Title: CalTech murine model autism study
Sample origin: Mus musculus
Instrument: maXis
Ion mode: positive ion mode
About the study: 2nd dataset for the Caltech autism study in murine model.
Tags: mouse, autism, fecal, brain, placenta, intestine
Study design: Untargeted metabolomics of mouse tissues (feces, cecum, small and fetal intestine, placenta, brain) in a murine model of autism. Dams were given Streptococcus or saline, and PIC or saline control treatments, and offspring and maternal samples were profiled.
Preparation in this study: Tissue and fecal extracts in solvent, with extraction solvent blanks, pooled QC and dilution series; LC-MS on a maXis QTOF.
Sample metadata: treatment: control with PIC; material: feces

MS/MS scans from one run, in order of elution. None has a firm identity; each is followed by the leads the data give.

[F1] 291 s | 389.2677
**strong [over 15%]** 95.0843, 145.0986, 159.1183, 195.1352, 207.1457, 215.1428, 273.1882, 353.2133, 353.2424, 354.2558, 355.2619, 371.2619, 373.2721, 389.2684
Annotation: Likely formula C24H36O4 ([M+H]+, ion C24H37O4+). Some main peaks are unassigned, so the spectrum may be mixed.

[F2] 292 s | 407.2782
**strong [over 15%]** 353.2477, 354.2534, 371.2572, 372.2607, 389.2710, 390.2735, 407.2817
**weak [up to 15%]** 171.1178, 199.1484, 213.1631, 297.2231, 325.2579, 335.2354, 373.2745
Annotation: Mass differences fit 2 H2O to 371.2572.

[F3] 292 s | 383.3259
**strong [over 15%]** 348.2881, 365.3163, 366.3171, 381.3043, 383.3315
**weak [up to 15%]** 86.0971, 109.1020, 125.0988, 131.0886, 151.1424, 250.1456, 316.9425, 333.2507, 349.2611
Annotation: Tentative composition C22H43N2O3+.
Peak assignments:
- 365.3163 C22H41N2O2+ loss of H2O
- 348.2881 C22H38NO2+ loss of H2O + NH3

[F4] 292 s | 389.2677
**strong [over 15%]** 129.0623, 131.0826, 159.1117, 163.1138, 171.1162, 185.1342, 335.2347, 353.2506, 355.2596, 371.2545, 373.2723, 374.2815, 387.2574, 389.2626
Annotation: Mass differences fit 3 H2O to 335.2347. Small ions: 171.1162 C13H15+.

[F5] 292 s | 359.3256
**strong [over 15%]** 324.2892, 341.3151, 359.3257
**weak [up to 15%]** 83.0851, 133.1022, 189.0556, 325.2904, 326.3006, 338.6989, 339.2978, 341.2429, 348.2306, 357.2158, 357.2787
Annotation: Tentative composition C20H43N2O3+.

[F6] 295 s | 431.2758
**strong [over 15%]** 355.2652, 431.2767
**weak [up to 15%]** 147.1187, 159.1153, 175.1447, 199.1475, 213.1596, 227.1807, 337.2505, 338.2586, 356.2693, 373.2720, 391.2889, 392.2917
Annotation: The ion is C24H40NaO5+.

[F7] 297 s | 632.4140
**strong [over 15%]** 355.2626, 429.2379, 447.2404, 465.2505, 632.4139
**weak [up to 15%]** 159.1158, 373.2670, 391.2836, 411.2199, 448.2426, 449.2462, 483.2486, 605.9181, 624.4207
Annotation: Small ions: 159.1158 C12H15+.

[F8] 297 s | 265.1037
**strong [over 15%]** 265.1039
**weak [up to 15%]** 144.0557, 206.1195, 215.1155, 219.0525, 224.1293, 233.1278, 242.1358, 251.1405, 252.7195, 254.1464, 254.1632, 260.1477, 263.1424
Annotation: No confident match or formula.
